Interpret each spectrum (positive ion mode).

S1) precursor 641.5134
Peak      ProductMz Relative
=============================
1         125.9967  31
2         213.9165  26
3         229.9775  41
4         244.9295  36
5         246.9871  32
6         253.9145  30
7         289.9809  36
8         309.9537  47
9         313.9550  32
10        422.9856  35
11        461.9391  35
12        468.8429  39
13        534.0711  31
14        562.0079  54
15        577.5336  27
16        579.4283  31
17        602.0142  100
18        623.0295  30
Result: Reads as inorganic or metal-containing ion. RT 84 s.

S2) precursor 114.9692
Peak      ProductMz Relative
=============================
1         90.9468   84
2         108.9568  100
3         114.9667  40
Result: Reads as inorganic or metal-containing ion. This scan alone may not settle the call. RT 91 s.

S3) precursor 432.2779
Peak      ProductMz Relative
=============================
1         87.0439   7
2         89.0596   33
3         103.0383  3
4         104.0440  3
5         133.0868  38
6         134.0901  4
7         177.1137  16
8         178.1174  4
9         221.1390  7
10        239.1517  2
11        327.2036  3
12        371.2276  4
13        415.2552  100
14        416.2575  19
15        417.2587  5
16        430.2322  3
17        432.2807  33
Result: [M+NH4]+ of C18H38O10, probably Nonaethylene glycol, OCCOCCOCCOCCOCCOCCOCCOCCOCCO. Likely class: Organooxygen compounds. RT 160 s.
Peak assignments: m/z 432.2807 precursor | m/z 415.2552 C18H39O10+ (NH3 lost) | m/z 221.1390 C10H21O5+ from *CCOCCOCCOCCOCCO | m/z 177.1137 C11H15NO+• | m/z 89.0596 C4H9O2+ from *CCOCCO | m/z 87.0439 C4H7O2+
Candidates for C18H38O10 [M+NH4]+, with the chance of each: 0.87 Nonaethylene glycol, OCCOCCOCCOCCOCCOCCOCCOCCOCCO | 0.13 not listed

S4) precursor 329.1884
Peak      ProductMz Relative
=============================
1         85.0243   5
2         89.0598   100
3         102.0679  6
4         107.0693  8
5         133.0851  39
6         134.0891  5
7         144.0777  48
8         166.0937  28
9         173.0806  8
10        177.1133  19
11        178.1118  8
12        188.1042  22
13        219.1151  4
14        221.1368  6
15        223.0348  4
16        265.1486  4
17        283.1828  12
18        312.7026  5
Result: Precursor loses CH2O2 to 283.1828. Fragments with one fitting formula: 107.0693 C4H11O3+, 89.0598 C4H9O2+. Often a marker: 89.0598 (polyethylene glycol unit); isomers are possible. RT 183 s.

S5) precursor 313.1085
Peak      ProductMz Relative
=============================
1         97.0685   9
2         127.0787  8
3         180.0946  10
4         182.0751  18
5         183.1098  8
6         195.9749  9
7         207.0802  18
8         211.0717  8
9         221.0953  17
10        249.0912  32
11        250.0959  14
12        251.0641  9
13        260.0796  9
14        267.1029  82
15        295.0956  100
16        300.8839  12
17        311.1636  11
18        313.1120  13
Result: Likely formula C18H16O5 ([M+H]+, ion C18H17O5+). This scan alone may not settle the call. RT 196 s.
Peak assignments: m/z 295.0956 C18H15O4+ (H2O lost) | m/z 249.0912 C17H13O2+ (CH2O2 + H2O lost) | m/z 221.0953 C16H13O+ (C2H4O4 lost) | m/z 207.0802 C15H11O+

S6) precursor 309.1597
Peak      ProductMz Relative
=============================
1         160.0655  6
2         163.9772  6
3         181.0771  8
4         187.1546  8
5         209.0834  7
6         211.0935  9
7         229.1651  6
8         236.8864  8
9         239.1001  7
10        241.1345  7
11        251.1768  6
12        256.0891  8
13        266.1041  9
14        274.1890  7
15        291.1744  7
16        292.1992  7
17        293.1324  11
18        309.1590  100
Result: Best ion formula, uncertain: C19H21N2O2+. RT 209 s.

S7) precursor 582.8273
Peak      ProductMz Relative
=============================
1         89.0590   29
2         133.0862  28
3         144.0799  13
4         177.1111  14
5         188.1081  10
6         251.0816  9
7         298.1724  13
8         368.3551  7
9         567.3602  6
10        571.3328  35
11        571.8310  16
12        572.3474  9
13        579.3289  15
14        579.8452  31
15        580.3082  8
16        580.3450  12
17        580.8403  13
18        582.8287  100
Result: Fragments with one fitting formula: 144.0799 C10H10N+, 133.0862 C6H13O3+, 89.0590 C4H9O2+. Often a marker: 133.0862 (polyethylene glycol unit), 89.0590 (polyethylene glycol unit); isomers are possible. RT 214 s.

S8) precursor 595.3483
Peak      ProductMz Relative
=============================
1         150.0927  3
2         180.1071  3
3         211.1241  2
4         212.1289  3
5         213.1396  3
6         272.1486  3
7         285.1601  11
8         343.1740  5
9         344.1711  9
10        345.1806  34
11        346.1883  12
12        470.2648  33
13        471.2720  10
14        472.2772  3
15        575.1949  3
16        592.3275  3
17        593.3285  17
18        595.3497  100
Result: Best ion formula, uncertain: C33H47N4O6+. Likely class: Tetrapyrroles and derivatives. RT 223 s.
Peak assignments: m/z 595.3497 precursor | m/z 471.2720 C28H39O6+ | m/z 470.2648 C26H36N3O5+ | m/z 346.1883 C19H26N2O4+• | m/z 345.1806 C19H25N2O4+ | m/z 344.1711 C19H24N2O4+• | m/z 343.1740 C18H23N4O3+ | m/z 285.1601 C17H21N2O2+ | m/z 272.1486 C13H22NO5+ | m/z 212.1289 C11H18NO3+

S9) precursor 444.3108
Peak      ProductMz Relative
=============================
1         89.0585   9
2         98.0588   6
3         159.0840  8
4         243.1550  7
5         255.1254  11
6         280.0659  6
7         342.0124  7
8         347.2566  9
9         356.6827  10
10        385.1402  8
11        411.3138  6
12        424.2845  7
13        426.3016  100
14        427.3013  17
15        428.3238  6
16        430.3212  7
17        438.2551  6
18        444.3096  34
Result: Best ion formula, uncertain: C27H42NO4+. RT 225 s.
Peak assignments: m/z 444.3096 precursor | m/z 426.3016 C27H40NO3+ (H2O lost) | m/z 347.2566 C22H35O3+ (C5H7NO lost) | m/z 255.1254 C16H17NO2+•

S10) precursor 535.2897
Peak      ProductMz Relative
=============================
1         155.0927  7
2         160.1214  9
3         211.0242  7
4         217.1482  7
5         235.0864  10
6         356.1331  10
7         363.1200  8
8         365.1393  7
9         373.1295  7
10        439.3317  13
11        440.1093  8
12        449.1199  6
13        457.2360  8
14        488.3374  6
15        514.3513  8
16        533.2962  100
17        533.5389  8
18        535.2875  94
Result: No confident match or formula. RT 298 s.

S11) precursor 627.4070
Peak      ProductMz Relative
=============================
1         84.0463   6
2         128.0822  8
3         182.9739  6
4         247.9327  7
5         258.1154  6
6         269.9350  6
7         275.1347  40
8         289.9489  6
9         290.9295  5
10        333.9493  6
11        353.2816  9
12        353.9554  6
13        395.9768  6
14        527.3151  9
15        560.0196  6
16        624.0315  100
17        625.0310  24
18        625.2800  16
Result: Best ion formula, uncertain: C30H55N6O8+. This scan alone may not settle the call. Much of the strong signal is not assigned to this ion. RT 309 s.

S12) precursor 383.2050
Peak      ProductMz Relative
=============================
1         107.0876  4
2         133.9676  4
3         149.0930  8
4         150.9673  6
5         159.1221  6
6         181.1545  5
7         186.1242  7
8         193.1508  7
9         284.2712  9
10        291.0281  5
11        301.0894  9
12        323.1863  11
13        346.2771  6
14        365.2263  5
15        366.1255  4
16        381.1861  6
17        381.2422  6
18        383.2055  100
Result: Best ion formula, uncertain: C18H32NaO7+. This scan alone may not settle the call. RT 325 s.

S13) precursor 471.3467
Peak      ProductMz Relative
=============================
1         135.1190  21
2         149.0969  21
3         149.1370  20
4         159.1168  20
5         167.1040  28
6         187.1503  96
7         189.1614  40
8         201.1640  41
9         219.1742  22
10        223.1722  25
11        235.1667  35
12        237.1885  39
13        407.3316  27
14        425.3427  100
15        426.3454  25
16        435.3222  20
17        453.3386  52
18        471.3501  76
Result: Precursor loses CH2O2 + H2O to 407.3316. Fragments with one fitting formula: 159.1168 C12H15+. RT 352 s.

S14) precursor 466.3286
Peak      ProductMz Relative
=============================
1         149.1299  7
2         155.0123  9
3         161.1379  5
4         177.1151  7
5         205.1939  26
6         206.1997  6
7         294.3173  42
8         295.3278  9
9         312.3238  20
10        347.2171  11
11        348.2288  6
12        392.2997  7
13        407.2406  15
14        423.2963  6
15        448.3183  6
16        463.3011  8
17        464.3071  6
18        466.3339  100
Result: Precursor loses H2O to 448.3183. RT 394 s.

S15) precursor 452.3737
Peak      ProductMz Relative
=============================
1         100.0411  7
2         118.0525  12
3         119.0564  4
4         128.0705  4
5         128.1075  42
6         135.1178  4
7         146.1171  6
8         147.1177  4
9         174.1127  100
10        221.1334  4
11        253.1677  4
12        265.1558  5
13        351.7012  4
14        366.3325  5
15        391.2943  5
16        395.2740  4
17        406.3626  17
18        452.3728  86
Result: Formula candidates: C27H50NO4+ (score 0.70, explains 44%). Assuming C27H50NO4+: fragments: 221.1334 C17H17+, 174.1127 C8H16NO3+, 146.1171 C7H16NO2+, 128.1075 C7H14NO+, 128.0705 C6H10NO2+. RT 403 s.

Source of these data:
Organism or sample type: Homo sapiens
Acquired on: maXis impact HD
Preparation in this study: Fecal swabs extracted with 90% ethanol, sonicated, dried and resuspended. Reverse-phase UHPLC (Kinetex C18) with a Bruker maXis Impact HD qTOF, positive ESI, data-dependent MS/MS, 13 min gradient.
Material: stool (fecal swab)
Method: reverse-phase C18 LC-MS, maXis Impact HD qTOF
Extract: 90% ethanol-water
Title: American Gut Phase 1 - Metabolomics
Tags: human, stool, fecal, metabolome
